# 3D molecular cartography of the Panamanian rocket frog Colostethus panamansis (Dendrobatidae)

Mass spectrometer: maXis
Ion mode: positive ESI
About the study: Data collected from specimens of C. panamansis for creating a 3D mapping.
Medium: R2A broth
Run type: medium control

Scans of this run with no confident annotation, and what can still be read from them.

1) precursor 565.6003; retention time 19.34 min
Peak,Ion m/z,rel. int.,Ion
1,563.352,23,
2,521.269,8,
3,406.933,6,
4,357.155,8,
5,351.245,7,
6,343.254,8,
7,337.104,12,
8,329.211,6,
9,327.334,10,C20H43N2O+
10,323.145,6,
11,322.307,9,
12,311.316,29,
13,310.311,100,C20H40NO+
14,309.324,15,C20H41N2+
15,307.256,6,
16,299.328,10,C20H43O+
17,299.304,15,C18H39N2O+
18,298.124,7,
19,295.148,9,
20,289.002,7,
21,283.281,27,
22,282.280,97,C18H36NO+
23,281.299,23,
24,221.225,7,C16H29+
25,166.091,6,
26,158.997,6,
27,156.083,6,
28,121.097,6,
Annotation: Ion C37H77N2O+, likely [M+H]+ of C37H76N2O; structure open. Estimated probability 0.90.

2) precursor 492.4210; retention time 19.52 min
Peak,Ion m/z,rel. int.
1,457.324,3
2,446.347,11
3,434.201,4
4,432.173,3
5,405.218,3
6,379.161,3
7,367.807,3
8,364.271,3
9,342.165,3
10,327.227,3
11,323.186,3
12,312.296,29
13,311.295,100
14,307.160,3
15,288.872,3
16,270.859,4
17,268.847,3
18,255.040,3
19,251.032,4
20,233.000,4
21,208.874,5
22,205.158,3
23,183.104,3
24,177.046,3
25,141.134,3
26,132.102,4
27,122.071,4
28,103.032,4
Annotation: Tentative formulas, best first: C27H59NO4P+, score 0.46. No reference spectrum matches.

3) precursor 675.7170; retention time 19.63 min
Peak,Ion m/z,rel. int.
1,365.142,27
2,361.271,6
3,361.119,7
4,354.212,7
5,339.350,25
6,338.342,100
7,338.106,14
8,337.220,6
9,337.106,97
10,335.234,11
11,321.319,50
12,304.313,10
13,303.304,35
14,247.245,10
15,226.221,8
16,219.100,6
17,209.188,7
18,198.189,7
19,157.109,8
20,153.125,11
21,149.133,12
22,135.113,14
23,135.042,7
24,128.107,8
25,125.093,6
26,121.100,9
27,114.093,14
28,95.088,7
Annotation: Fragments with one fitting formula: 149.133 C11H17+. No formula scored well. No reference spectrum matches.

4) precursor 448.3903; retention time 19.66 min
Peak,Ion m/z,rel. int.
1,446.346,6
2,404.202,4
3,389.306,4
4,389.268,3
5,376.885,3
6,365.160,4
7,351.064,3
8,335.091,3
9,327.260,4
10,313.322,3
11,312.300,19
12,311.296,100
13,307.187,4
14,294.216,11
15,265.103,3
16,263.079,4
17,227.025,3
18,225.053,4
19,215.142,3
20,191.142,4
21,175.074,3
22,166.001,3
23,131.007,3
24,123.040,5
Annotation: Tentative formulas, best first: C27H50N3O2+, score 0.28. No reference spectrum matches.

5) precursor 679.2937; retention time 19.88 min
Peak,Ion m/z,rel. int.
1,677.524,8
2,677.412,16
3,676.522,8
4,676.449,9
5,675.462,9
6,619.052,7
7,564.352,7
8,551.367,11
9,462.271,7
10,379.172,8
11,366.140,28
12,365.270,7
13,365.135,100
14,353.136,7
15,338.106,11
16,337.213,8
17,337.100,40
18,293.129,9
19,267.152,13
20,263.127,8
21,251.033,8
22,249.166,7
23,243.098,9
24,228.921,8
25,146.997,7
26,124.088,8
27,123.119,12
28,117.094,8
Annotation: No formula scored well. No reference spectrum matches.

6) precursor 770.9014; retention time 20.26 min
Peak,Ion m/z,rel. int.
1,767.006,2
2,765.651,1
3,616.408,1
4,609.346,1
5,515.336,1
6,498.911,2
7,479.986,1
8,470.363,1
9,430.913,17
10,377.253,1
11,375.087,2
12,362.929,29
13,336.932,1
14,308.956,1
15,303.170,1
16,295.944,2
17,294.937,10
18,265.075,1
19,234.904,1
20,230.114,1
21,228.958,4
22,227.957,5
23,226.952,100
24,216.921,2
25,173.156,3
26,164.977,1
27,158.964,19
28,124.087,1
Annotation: Probably not a sample metabolite as such: salt cluster ion, C12H22O20P2Na8K+. Estimated probability 0.59.

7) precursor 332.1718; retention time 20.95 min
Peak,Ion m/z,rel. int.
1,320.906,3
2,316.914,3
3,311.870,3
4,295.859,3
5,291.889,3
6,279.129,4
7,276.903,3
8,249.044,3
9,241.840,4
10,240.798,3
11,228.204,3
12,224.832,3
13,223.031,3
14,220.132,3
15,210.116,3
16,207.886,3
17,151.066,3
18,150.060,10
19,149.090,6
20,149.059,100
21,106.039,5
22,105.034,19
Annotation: Fragments with one fitting formula: 149.090 C5H13N2O3+. Tentative formulas, best first: C16H22N5O3+, score 0.08. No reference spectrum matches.
